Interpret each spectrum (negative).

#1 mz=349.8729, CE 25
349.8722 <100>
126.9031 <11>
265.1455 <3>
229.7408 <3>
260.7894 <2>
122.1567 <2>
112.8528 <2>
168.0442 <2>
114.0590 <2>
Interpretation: Likely inorganic or metal-containing ion. Retention 10.0 min.

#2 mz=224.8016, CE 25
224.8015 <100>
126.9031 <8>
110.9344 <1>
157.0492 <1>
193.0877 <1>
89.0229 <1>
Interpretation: Likely inorganic or metal-containing ion. A better scan would help confirm this. Retention 10.1 min.

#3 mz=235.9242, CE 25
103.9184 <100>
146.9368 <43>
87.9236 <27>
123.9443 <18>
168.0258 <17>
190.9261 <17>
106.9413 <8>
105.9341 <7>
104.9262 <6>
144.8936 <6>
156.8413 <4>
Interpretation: Likely inorganic or metal-containing ion. Retention 10.1 min.

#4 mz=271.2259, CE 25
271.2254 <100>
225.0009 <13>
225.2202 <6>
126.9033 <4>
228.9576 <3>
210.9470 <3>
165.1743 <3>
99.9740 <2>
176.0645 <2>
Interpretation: Composition C16H31O3-; not identified further. A better scan would help confirm this. Retention 10.1 min.

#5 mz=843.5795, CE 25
112.9838 <100> [C2H2NaO4-]
715.5728 <15>
305.2465 <10> [C20H33O2-]
306.2499 <5>
Interpretation: Best ion formula, uncertain: C43H85N2NaO10P-. This ion alone may not settle the call. Retention 10.1 min.

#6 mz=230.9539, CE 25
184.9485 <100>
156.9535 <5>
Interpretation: Likely inorganic or metal-containing ion. Retention 10.1 min.

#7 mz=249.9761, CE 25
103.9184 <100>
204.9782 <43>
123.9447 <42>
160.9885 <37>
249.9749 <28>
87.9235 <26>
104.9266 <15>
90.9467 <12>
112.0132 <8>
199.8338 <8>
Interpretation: Likely inorganic or metal-containing ion. Retention 10.1 min.

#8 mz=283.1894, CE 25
283.1896 <100> [C16H27O4- precursor]
265.1797 <22> [C16H25O3- (loss of H2O)]
221.1889 <12> [C15H25O- (loss of CH2O3)]
239.2012 <9>
110.9232 <7>
147.8363 <6>
105.1316 <6>
159.0339 <5>
Interpretation: Best ion formula, uncertain: C16H27O4-. This spectrum alone may not be enough to confirm it. Retention 10.2 min.

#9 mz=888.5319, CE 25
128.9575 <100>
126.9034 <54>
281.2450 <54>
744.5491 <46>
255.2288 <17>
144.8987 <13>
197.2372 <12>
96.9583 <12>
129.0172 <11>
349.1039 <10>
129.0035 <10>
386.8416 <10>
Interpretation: Best ion formula, uncertain: C47H78F3NO9P-. This ion alone may not settle the call. Much of the strong signal is not assigned to this ion. Retention 10.2 min.

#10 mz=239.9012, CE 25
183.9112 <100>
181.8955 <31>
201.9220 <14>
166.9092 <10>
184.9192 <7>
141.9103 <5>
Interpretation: Likely inorganic or metal-containing ion. Retention 10.2 min.

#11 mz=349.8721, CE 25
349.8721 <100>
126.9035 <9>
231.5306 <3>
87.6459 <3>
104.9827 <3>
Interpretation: Likely inorganic or metal-containing ion. A better scan would help confirm this. Retention 10.2 min.

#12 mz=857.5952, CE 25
304.2341 <100>
303.2309 <71> [C20H31O2-]
797.5748 <48>
305.2369 <45>
284.2653 <38>
796.5706 <28>
283.2617 <28> [C18H35O2-]
96.9583 <25>
285.2682 <17>
306.2400 <9>
510.3414 <8>
259.2416 <8> [C19H31-]
509.3419 <7>
260.2451 <6>
Interpretation: Best ion formula, uncertain: C44H87N2NaO10P-. This ion alone may not settle the call. Retention 10.2 min.

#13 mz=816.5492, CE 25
327.2306 <100> [C22H31O2-]
309.2783 <71> [C20H37O2-]
283.2408 <38> [C21H31-]
816.5447 <27> [C47H79NO8P- precursor]
506.3210 <18> [C25H49NO7P-]
168.0555 <18>
198.1961 <17>
537.1395 <13>
226.2324 <13>
121.8410 <13>
Interpretation: A weak lead: PE 42:7, C47H80NO8P, [M-H]-. Retention 10.3 min.

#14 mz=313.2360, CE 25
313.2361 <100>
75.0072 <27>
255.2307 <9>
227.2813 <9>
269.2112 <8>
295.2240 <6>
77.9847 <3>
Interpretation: Likely formula C18H34O4 ([M-H]-, ion C18H33O4-). Retention 10.3 min.

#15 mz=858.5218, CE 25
327.2308 <100> [C22H31O2-]
790.5341 <80> [C45H77NO8P- (loss of CHNaO2)]
283.2679 <54>
480.3058 <17>
304.2340 <17>
283.2349 <13>
305.2377 <8>
798.5734 <8>
303.2318 <6>
797.5742 <6>
229.1947 <5> [C17H25-]
327.2757 <5>
284.2650 <5>
144.8956 <4>
Interpretation: Likely the lipid PE 40:6 (C45H78NO8P, [M-H+HCOONa]-). This ion alone may not settle the call. Retention 10.3 min.

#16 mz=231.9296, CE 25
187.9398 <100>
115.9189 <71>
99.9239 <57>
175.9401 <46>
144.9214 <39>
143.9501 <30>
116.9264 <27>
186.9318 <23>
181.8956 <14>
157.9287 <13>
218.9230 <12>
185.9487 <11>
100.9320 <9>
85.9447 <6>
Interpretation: Likely inorganic or metal-containing ion. Retention 10.3 min.

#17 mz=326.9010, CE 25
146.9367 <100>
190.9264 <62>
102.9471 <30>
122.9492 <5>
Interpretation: Likely inorganic or metal-containing ion. Retention 10.3 min.

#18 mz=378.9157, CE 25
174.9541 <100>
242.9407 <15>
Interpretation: Likely inorganic or metal-containing ion. Retention 10.4 min.

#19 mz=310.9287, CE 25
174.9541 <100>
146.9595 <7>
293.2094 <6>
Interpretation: Likely inorganic or metal-containing ion. Retention 10.4 min.

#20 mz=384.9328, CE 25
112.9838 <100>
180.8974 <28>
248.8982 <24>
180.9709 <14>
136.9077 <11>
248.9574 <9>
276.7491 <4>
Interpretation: Likely inorganic or metal-containing ion. Retention 10.4 min.

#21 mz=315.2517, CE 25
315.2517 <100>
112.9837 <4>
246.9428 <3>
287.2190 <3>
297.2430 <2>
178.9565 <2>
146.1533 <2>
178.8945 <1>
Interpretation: Composition C18H35O4-; not identified further. A better scan would help confirm this. Retention 10.4 min.

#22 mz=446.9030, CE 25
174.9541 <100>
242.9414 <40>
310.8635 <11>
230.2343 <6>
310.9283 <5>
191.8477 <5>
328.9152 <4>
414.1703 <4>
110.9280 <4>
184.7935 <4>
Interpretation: Likely inorganic or metal-containing ion. Retention 10.4 min.

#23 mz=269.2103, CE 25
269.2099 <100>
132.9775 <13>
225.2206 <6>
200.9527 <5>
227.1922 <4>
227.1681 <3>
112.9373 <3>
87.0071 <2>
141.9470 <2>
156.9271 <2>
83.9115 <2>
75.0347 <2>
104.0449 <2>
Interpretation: Composition C16H29O3-; not identified further. A better scan would help confirm this. Retention 10.4 min.

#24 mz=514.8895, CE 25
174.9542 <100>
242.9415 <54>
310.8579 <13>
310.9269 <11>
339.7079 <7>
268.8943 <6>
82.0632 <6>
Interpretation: Likely inorganic or metal-containing ion. Retention 10.4 min.

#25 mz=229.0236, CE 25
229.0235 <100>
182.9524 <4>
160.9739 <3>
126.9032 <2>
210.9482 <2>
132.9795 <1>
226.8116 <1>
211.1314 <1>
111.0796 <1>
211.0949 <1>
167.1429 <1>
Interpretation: Likely inorganic or metal-containing ion. Retention 10.4 min.

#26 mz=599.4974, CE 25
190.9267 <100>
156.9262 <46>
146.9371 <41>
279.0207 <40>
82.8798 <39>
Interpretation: Likely inorganic or metal-containing ion. Retention 10.4 min.

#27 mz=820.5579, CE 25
279.2309 <100> [C18H31O2-]
770.5659 <52>
283.2620 <33> [C18H35O2-]
508.3356 <5>
Interpretation: A weak lead: PC 36:2, C44H84NO8P, [M+Cl]-. Retention 10.4 min.

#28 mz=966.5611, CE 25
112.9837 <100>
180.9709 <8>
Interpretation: Best ion formula, uncertain: C49H86NNaO14P-. This ion alone may not settle the call. Much of the strong signal is not assigned to this ion. Retention 10.4 min.

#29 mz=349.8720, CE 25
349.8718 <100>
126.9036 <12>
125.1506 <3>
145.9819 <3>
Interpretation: Likely inorganic or metal-containing ion. A better scan would help confirm this. Retention 10.5 min.

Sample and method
Organism or sample type: Mus musculus
Acquired on: Thermo Q Exactive Plus Orbitrap
Sample metadata: genotype: wild type; method: negative mode, reversed phase C18; material: liver; time: 16 weeks; treatment: high-fat diet; chromatography: Reversed phase; ACQUITY UPLC CSH C18 (100 x 2.1mm,1.7um)
Title: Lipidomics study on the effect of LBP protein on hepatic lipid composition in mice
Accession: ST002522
